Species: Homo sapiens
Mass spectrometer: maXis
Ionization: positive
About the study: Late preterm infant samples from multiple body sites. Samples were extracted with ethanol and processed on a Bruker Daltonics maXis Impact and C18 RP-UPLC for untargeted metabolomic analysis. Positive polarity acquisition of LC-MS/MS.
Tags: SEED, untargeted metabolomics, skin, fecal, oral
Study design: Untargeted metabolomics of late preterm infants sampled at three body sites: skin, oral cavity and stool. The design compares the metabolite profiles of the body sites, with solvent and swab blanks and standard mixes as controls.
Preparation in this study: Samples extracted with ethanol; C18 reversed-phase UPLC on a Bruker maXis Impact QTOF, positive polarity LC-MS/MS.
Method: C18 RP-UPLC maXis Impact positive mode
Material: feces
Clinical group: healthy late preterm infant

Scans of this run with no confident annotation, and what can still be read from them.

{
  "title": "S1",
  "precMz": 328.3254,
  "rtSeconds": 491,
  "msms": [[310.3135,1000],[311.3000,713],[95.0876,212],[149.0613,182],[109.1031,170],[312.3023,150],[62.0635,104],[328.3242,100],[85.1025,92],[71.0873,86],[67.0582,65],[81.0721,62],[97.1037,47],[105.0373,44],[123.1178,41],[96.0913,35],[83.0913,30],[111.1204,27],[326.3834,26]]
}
Losses from the precursor: NH3 to 311.3000, H2O to 310.3135. By mass alone: 85.1025 C6H13+.

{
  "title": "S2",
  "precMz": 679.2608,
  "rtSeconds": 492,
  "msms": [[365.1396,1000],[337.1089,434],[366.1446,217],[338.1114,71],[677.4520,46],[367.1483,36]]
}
Candidate ion formulas, none certain: C33H43O15+ (78% of fragment height).

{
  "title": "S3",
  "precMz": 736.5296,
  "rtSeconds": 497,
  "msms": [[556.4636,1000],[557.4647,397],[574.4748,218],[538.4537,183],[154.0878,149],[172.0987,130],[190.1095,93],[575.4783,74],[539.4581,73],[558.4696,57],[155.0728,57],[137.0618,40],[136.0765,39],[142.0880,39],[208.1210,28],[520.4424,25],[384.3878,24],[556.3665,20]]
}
Losses from the precursor: C6H10O5 to 574.4748, C6H12O6 to 556.4636. By mass alone: 154.0878 C8H12NO2+.

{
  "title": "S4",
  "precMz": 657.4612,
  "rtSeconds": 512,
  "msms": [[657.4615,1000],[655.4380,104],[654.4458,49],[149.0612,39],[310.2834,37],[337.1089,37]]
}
Best ion formula, uncertain: C34H66NaO10+. A better scan would help confirm this.

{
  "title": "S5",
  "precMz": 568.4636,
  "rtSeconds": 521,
  "msms": [[368.3561,1000,"C23H46NO2+"],[568.4642,348,"C33H62NO6+ (precursor)"],[369.3593,252],[311.2975,231,"C20H39O2+"],[123.1182,144,"C9H15+"],[102.0929,78,"C5H12NO+"],[312.3006,56],[394.3718,45,"C25H48NO2+ (C8H14O4 lost)"],[328.3237,33],[370.3639,24]]
}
Ion C33H62NO6+, likely [M+H]+ of C33H61NO6; structure open. Estimated probability 0.88.
Candidates for C33H61NO6 [M+H]+, with the chance of each: CCCCCCCCCCCCCCCCCC(=O)OCCN1C(C)(C)CC(OC(=O)CCC(=O)O)CC1(C)C (in silico) (22%); something else (78%)

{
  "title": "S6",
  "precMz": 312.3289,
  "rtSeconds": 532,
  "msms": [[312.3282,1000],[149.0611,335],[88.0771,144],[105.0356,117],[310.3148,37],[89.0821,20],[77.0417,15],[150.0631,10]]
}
The ion is C20H42NO+. A better scan would help confirm this.

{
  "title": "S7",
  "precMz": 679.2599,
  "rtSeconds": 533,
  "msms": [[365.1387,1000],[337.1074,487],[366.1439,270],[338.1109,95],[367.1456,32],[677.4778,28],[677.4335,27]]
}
Candidate ion formulas, none certain: C33H43O15+ (77% of fragment height).

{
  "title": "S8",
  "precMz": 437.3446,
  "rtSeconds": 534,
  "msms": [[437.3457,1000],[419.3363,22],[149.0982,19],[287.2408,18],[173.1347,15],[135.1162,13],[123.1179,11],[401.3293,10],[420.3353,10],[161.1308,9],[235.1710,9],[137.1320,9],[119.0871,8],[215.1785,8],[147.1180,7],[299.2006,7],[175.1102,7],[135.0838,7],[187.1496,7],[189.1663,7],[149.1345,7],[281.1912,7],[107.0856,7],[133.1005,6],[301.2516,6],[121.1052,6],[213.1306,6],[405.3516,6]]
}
The ion is C30H45O2+. A better scan would help confirm this.

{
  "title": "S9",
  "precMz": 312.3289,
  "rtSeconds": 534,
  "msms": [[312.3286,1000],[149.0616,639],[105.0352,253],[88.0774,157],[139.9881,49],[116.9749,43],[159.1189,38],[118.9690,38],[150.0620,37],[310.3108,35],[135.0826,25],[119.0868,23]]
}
The ion is C20H42NO+. A better scan would help confirm this. Much of the strong signal is not assigned to this ion.

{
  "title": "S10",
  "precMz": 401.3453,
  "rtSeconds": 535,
  "msms": [[401.3452,1000,"C27H45O2+ (precursor)"],[383.3351,250],[175.1133,159,"C12H15O+"],[95.0870,133,"C7H11+"],[365.3241,121,"C27H41+ (2 H2O lost)"],[159.1185,105,"C12H15+"],[109.1030,96],[135.1187,74],[147.1188,69],[157.1029,65,"C12H13+"],[81.0722,64],[145.1024,64,"C11H13+"],[163.1137,61],[133.1026,59,"C10H13+"],[121.1020,59,"C9H13+"],[384.3384,55],[161.0966,52,"C11H13O+"],[173.1334,51,"C13H17+"],[123.1185,45],[107.0871,44,"C8H11+"],[149.0983,43],[229.1601,42,"C16H21O+ (C11H24O lost)"],[149.1342,41],[253.1965,40],[161.1343,39],[119.0867,39,"C9H11+"],[247.2432,39,"C18H31+ (C9H14O2 lost)"],[211.1497,38,"C16H19+ (C11H26O2 lost)"]]
}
Ion C27H45O2+, likely [M+H]+ of C27H44O2; structure open. A better scan would help confirm this. Estimated probability 0.77.
Candidates for C27H44O2 [M+H]+, with the chance of each: 7-Oxocholesterol, CC(C)CCCC(C)C1CCC2C3C(=O)C=C4CC(O)CCC4(C)C3CCC12C (30%); CC(C)CCCC(C)C1CC(O)C2C3CC=C4CC(=O)CCC4(C)C3CCC12C (7%); CC(C)CCCC(C)C1CCC2C3C(=O)C=C4CCCC(O)C4(C)C3CCC12C (6%); CC(C)CCCC(C)C1CCC2C3CC=C4CC(O)CC(=O)C4(C)C3CCC12C (4%); CC(C)CCCC(C)C1CCC2C3C(C=O)=C4CC(O)CCC4(C)C3CCC12C (4%); something else (49%)

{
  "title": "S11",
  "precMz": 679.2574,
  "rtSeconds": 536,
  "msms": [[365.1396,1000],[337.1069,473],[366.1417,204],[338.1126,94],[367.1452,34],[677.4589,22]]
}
Candidate ion formulas, none certain: C31H44NaO15+ (85% of fragment height).

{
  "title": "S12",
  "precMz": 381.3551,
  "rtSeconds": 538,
  "msms": [[145.1026,1000,"C11H13+"],[159.1185,768,"C12H15+"],[381.3552,643,"C28H45+ (precursor)"],[133.1028,509,"C10H13+"],[147.1181,475,"C11H15+"],[95.0867,332,"C7H11+"],[105.0716,306],[161.1341,251,"C12H17+"],[131.0868,250,"C10H11+"],[107.0872,250],[213.1661,201],[173.1337,199,"C13H17+"],[199.1496,190,"C15H19+ (C13H26 lost)"],[109.1039,182],[81.0712,157,"C6H9+"],[135.1162,143,"C10H15+"],[143.0874,141],[123.1183,140,"C9H15+"],[157.1031,135],[119.0865,130,"C9H11+"],[117.0715,128,"C9H9+"],[185.1328,126,"C14H17+ (C14H28 lost)"],[137.1348,123],[121.1037,114],[93.0715,104],[91.0553,97,"C7H7+"],[187.1480,93,"C14H19+ (C14H26 lost)"],[160.1211,91]]
}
Ion C28H45+, likely [M+H-2H2O]+ of C28H48O2; structure open. Estimated probability 0.72.

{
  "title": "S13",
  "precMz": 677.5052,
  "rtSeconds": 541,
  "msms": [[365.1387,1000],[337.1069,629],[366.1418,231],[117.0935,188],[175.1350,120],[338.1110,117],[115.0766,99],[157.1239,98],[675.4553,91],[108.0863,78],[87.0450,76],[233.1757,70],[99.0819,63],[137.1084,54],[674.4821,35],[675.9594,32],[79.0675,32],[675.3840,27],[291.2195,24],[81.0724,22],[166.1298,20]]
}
Best ion formula, uncertain: C37H70N2NaO7+. A better scan would help confirm this.

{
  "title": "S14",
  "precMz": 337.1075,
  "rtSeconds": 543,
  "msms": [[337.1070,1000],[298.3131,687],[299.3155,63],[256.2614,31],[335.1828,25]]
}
Best ion formula, uncertain: C18H18NaO5+. A better scan would help confirm this.

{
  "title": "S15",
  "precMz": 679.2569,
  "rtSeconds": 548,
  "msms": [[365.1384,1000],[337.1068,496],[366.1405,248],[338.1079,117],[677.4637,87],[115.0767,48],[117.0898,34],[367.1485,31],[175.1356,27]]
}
Candidate ion formulas, none certain: C33H43O15+ (81% of fragment height).
